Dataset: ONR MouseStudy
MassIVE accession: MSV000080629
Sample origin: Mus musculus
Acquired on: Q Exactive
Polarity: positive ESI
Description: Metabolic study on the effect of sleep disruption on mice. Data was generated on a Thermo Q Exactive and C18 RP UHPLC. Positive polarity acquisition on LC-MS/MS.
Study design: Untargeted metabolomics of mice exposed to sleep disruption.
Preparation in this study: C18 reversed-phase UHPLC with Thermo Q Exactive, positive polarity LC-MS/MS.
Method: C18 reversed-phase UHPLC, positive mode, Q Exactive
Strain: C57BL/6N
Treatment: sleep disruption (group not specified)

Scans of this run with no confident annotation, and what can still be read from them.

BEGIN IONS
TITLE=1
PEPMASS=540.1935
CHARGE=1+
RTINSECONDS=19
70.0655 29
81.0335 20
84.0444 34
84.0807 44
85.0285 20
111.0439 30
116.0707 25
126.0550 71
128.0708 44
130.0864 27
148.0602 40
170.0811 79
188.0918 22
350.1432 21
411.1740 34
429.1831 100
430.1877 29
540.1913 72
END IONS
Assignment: By mass alone: 116.0707 C5H10NO2+, 85.0285 C4H5O2+, 84.0807 C5H10N+, 84.0444 C4H6NO+, 70.0655 C4H8N+. Commonly read as 84.0807 (lysine or pipecolate immonium), 84.0444 (glutamate or glutamine fragment), 70.0655 (proline immonium), though other structures fit.

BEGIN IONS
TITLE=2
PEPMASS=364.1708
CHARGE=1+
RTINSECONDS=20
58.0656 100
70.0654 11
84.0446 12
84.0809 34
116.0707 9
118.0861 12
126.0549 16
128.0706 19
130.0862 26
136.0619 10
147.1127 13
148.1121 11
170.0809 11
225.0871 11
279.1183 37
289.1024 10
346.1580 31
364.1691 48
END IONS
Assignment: Candidate ion formulas, none certain: C14H26N3O8+ (86% of fragment height). The first would be C14H25N3O8 as [M+H]+. Under C14H26N3O8+: fragment formulas: 289.1024 C11H17N2O7+, 279.1183 C10H19N2O7+, 170.0809 C8H12NO3+, 148.1121 C10H14N+, 147.1127 C6H15N2O2+, 130.0862 C6H12NO2+, 128.0706 C6H10NO2+, 126.0549 C6H8NO2+, 118.0861 C5H12NO2+, 116.0707 C5H10NO2+, 84.0809 C5H10N+, 84.0446 C4H6NO+, 70.0654 C4H8N+, 58.0656 C3H8N+.

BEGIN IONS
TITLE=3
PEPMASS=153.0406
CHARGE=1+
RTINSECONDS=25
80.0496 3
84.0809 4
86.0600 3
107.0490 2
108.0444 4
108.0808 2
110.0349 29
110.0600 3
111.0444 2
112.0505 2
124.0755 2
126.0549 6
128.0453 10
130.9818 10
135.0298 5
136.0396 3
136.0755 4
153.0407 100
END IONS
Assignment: Ion C5H5N4O2+, likely [M+H]+ of C5H4N4O2; structure open.

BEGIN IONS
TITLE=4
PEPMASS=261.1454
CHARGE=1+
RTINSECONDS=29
70.0655 18 C4H8N+
72.0811 12 C4H10N+
81.0337 8 C5H5O+
84.0445 9 C4H6NO+
84.0809 44 C5H10N+
86.0601 21 C4H8NO+
86.0965 100 C5H12N+
114.0663 9
116.0704 9 C5H10NO2+
128.1069 9 C7H14NO+
130.0498 16 C5H8NO3+
130.0862 15 C6H12NO2+
148.0604 24 C5H10NO4+
214.1437 11
215.1384 14 C10H19N2O3+
216.1218 12 C10H18NO4+
244.0988 11
261.1427 13 C11H21N2O5+ precursor
END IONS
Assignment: [M+H]+ of C11H20N2O5; probably Leu-Glu, CC(C)CC(N)C(=O)NC(CCC(=O)O)C(=O)O or a near isomer.
Structure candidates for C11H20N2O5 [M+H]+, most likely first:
  Leu-Glu, CC(C)CC(N)C(=O)NC(CCC(=O)O)C(=O)O: 17%
  Isoleucylglutamate, CCC(C)C(N)C(=O)NC(CCC(=O)O)C(=O)O: 4%
  other: 79%

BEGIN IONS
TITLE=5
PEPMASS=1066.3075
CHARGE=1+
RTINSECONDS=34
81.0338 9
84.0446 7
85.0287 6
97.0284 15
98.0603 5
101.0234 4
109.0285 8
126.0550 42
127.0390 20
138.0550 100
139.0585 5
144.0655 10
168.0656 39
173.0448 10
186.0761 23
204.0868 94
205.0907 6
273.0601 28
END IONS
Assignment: By mass alone: 144.0655 C6H10NO3+, 98.0603 C5H8NO+, 85.0287 C4H5O2+, 84.0446 C4H6NO+, 81.0338 C5H5O+.

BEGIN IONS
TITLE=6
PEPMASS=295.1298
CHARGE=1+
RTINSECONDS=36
70.0655 33 C4H8N+
72.0810 17 C4H10N+
84.0809 100 C5H10N+
86.0966 15 C5H12N+
111.0442 11 C6H7O2+
114.0663 97
120.0808 55 C8H10N+
123.0792 18
128.0705 16 C6H10NO2+
129.1022 13 C6H13N2O+
130.0863 48 C6H12NO2+
147.1128 21 C6H15N2O2+
149.0237 12 C8H5O3+
178.0722 22
250.1191 11
251.1027 46 C12H15N2O4+
277.1187 13 C14H17N2O4+
295.1282 96 C14H19N2O5+ precursor
END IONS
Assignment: Ion formula probably C14H19N2O5+.

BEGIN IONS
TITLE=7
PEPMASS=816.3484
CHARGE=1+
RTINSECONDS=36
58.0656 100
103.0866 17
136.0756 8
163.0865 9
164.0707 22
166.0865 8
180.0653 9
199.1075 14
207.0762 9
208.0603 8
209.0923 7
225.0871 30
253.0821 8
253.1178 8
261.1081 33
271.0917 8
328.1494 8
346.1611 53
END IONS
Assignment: By mass alone: 103.0866 C4H11N2O+, 58.0656 C3H8N+.

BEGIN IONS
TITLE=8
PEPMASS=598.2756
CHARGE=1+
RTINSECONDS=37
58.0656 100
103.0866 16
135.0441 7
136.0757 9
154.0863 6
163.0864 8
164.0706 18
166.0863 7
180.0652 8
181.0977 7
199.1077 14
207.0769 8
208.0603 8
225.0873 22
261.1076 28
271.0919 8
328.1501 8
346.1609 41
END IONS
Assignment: By mass alone: 103.0866 C4H11N2O+, 58.0656 C3H8N+.

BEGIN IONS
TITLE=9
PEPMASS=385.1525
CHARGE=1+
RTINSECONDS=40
70.0655 100 C4H8N+
72.0811 18 C4H10N+
84.0810 43 C5H10N+
86.0966 11 C5H12N+
110.0714 14 C5H8N3+
114.0915 18 C6H12NO+
116.0706 24 C5H10NO2+
127.0393 29 C6H7O3+
128.0704 10 C6H10NO2+
130.0861 15 C6H12NO2+
152.0704 14 C8H10NO2+
198.1237 11 C9H16N3O2+
206.0448 9 C10H8NO4+
244.1290 10 C10H18N3O4+
295.2000 14
368.1284 51 C16H22N3O5S+
369.1311 10
385.1546 15 C16H25N4O5S+ precursor
END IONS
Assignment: Ion formula probably C16H25N4O5S+.

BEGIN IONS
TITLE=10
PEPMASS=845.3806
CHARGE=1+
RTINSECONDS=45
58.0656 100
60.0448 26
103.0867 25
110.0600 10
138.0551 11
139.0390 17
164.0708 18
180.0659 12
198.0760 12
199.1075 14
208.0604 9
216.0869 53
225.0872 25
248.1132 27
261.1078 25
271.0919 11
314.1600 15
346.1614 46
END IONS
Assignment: By mass alone: 103.0867 C4H11N2O+, 60.0448 C2H6NO+, 58.0656 C3H8N+.

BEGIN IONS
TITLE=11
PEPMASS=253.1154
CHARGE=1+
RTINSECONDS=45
70.0655 29 C4H8N+
84.0810 41 C5H10N+
86.0967 14 C5H12N+
87.0442 15 C4H7O2+
104.1071 25
120.0806 14 C8H10N+
148.1123 23 C10H14N+
162.0914 15 C10H12NO+
167.0813 16 C8H11N2O2+
194.1290 14
195.1128 64 C10H15N2O2+
207.1127 16 C11H15N2O2+
208.0957 23 C11H14NO3+
212.1396 15
235.1074 15 C12H15N2O3+
236.0892 16
237.1600 54
253.1184 100 C12H17N2O4+ precursor
END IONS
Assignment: Ion formula probably C12H17N2O4+.

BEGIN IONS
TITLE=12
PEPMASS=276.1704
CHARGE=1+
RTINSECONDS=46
70.0656 15 C4H8N+
84.0810 45 C5H10N+
86.0602 9 C4H8NO+
86.0965 17 C5H12N+
91.0543 13 C7H7+
98.0965 18 C6H12N+
112.0758 11 C6H10NO+
116.0705 8 C5H10NO2+
120.0808 26 C8H10N+
129.1023 13 C6H13N2O+
132.0657 33
175.0868 24 C10H11N2O+
203.0821 9 C11H11N2O2+
229.1554 15
231.1511 18
259.1440 100 C15H19N2O2+
260.1472 20
276.1704 69 C15H22N3O2+ precursor
END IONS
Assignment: Ion formula probably C15H22N3O2+.

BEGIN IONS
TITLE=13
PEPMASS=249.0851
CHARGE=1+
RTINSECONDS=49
56.0500 28 C3H6N+
60.0449 30 C2H6NO+
70.0655 46 C4H8N+
72.0811 30
84.0809 87
86.0965 38
87.0443 36 C4H7O2+
104.0528 30
116.0709 29
132.0116 40
139.0391 25 C7H7O3+
149.0817 27
163.0867 24 C9H11N2O+
179.0705 24 C10H11O3+
188.1181 21
208.0601 55 C10H10NO4+
232.0595 100 C12H10NO4+
249.0851 76 C12H13N2O4+ precursor
END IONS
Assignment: Ion formula probably C12H13N2O4+.

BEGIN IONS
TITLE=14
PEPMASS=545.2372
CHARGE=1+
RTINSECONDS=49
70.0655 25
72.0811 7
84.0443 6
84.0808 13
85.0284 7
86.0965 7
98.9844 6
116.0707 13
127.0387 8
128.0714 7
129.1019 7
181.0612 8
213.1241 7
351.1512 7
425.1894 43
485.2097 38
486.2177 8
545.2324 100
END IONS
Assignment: By mass alone: 128.0714 C6H10NO2+, 116.0707 C5H10NO2+, 86.0965 C5H12N+, 85.0284 C4H5O2+, 84.0808 C5H10N+, 84.0443 C4H6NO+, 72.0811 C4H10N+, 70.0655 C4H8N+. Commonly read as 86.0965 (leucine or isoleucine immonium), 84.0808 (lysine or pipecolate immonium), 84.0443 (glutamate or glutamine fragment), though other structures fit.

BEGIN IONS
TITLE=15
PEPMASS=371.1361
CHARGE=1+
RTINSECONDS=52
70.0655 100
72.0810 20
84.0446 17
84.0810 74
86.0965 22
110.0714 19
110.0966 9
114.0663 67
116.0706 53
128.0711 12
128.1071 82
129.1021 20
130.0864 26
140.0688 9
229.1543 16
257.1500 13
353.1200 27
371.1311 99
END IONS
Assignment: By mass alone: 128.0711 C6H10NO2+, 116.0706 C5H10NO2+, 110.0966 C7H12N+, 86.0965 C5H12N+, 84.0810 C5H10N+, 84.0446 C4H6NO+, 72.0810 C4H10N+, 70.0655 C4H8N+. Commonly read as 86.0965 (leucine or isoleucine immonium), 84.0810 (lysine or pipecolate immonium), 84.0446 (glutamate or glutamine fragment), though other structures fit.

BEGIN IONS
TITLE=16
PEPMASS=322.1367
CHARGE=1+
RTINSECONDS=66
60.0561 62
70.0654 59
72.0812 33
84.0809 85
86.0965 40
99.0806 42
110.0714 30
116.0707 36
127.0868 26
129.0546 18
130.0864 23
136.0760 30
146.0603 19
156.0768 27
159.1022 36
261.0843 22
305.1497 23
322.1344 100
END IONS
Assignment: Candidate ion formulas, none certain: C13H21N3NaO5+ (92% of fragment height). By mass alone: 159.1022 C8H15O3+, 136.0760 C8H10NO+, 116.0707 C5H10NO2+, 86.0965 C5H12N+, 84.0809 C5H10N+, 72.0812 C4H10N+, 70.0654 C4H8N+. Commonly read as 136.0760 (tyrosine immonium), 86.0965 (leucine or isoleucine immonium), 84.0809 (lysine or pipecolate immonium), though other structures fit.

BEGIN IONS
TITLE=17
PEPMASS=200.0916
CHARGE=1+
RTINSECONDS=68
74.0967 6
82.0652 5 C5H8N+
84.0809 7 C5H10N+
100.0757 3
114.0662 8
126.0914 24 C7H12NO+
128.9507 10
135.9451 3
137.0961 7
139.0748 3
146.9615 6
154.0863 100 C8H12NO2+
155.0710 4 C8H11O3+
155.0901 10
165.0912 5
176.9823 4
182.0809 4 C9H12NO3+
200.0914 17 C9H14NO4+ precursor
END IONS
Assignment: Ion formula probably C9H14NO4+.

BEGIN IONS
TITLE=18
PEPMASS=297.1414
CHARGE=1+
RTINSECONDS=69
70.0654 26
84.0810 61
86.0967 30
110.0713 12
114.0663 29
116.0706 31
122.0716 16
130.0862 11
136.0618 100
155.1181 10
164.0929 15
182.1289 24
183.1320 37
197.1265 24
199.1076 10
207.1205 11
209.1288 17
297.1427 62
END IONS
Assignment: By mass alone: 116.0706 C5H10NO2+, 86.0967 C5H12N+, 84.0810 C5H10N+, 70.0654 C4H8N+. Commonly read as 86.0967 (leucine or isoleucine immonium), 84.0810 (lysine or pipecolate immonium), 70.0654 (proline immonium), though other structures fit.

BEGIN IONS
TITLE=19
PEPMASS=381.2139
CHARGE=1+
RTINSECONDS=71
70.0655 100 C4H8N+
72.0810 37 C4H10N+
84.0446 14 C4H6NO+
84.0808 65 C5H10N+
86.0965 32 C5H12N+
99.0554 25 C4H7N2O+
110.0711 25 C5H8N3+
116.0708 87 C5H10NO2+
120.0806 30 C8H10N+
129.0658 35 C5H9N2O2+
136.0758 27 C8H10NO+
210.1600 64 C11H20N3O+
236.0923 35 C12H14NO4+
238.1550 87 C12H20N3O2+
254.1017 25 C12H16NO5+
266.1496 52 C13H20N3O3+
353.2197 29 C17H29N4O4+
381.2154 72 C18H29N4O5+ precursor
END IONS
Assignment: Ion C18H29N4O5+, likely [M+H]+ of C18H28N4O5; structure open.

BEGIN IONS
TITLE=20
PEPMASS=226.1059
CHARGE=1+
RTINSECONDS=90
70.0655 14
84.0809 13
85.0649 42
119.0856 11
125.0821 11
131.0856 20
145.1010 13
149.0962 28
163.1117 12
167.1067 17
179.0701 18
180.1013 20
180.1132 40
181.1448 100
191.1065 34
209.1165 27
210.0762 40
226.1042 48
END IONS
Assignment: Ion formula probably C11H16NO4+. A better scan would help confirm this.

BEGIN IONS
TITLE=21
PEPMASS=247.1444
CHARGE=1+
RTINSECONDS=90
60.0812 39 C3H10N+
70.0654 23 C4H8N+
84.0809 44 C5H10N+
112.1121 26 C7H14N+
113.0710 16 C5H9N2O+
124.0870 23
129.1385 16
144.0807 17 C10H10N+
146.0601 51 C9H8NO+
155.1179 64 C8H15N2O+
156.0809 95 C11H10N+
174.0912 21 C11H12NO+
188.0706 100 C11H10NO2+
202.0866 24 C12H12NO2+
209.0964 17
229.2022 18
230.0809 28
237.0910 16
END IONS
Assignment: Ion formula probably C14H19N2O2+. A better scan would help confirm this.

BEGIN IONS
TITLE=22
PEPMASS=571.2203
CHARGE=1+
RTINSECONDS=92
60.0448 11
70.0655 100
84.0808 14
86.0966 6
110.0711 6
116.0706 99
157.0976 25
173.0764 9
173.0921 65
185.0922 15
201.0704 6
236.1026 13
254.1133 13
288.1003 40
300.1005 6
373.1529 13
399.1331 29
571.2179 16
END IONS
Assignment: By mass alone: 116.0706 C5H10NO2+, 86.0966 C5H12N+, 84.0808 C5H10N+, 70.0655 C4H8N+, 60.0448 C2H6NO+. Commonly read as 70.0655 (proline immonium), though other structures fit.

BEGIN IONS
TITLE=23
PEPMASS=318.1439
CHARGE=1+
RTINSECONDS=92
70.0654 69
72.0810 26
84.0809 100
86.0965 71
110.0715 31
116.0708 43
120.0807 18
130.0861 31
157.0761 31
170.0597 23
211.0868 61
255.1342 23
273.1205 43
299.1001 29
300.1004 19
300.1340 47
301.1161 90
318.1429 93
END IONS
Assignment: Neutral losses: H2O to 300.1340. By mass alone: 157.0761 C10H9N2+, 120.0807 C8H10N+, 116.0708 C5H10NO2+, 86.0965 C5H12N+, 84.0809 C5H10N+, 72.0810 C4H10N+, 70.0654 C4H8N+. Commonly read as 120.0807 (phenylalanine immonium), 86.0965 (leucine or isoleucine immonium), 84.0809 (lysine or pipecolate immonium), though other structures fit.

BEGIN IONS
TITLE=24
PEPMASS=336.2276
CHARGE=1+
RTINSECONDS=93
70.0655 41 C4H8N+
72.0810 26 C4H10N+
84.0809 52 C5H10N+
86.0965 32 C5H12N+
100.0757 19 C5H10NO+
107.0490 12 C7H7O+
110.0715 12 C5H8N3+
114.0662 12 C4H8N3O+
116.0706 20 C5H10NO2+
123.0790 18 C6H9N3+•
130.0863 14 C6H12NO2+
164.0456 18 C7H6N3O2+
180.0405 26 C7H6N3O3+
206.1176 100 C12H16NO2+
207.0510 11
207.1216 13
208.0358 25
336.2279 80 C18H30N3O3+ precursor
END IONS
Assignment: Ion C18H30N3O3+, likely [M+H]+ of C18H29N3O3; structure open.
Structure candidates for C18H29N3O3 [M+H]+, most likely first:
  CC(=O)NCCCCNCCCNC(=O)CCc1ccc(O)cc1 (in silico): 15%
  CC(=O)NCCCNCCCCNC(=O)CCc1ccc(O)cc1 (in silico): 3%
  other: 82%

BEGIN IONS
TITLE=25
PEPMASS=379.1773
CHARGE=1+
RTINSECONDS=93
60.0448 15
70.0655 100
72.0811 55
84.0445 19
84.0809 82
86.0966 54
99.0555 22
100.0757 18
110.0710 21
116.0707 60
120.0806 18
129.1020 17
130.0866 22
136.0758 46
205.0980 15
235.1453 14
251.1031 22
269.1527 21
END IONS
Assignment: Candidate ion formulas, none certain: C19H28N2O4P+ (92% of fragment height). By mass alone: 130.0866 C6H12NO2+, 120.0806 C8H10N+, 116.0707 C5H10NO2+, 99.0555 C4H7N2O+, 86.0966 C5H12N+, 84.0809 C5H10N+, 84.0445 C4H6NO+, 72.0811 C4H10N+, 70.0655 C4H8N+, 60.0448 C2H6NO+. Commonly read as 120.0806 (phenylalanine immonium), 86.0966 (leucine or isoleucine immonium), 84.0809 (lysine or pipecolate immonium), though other structures fit.
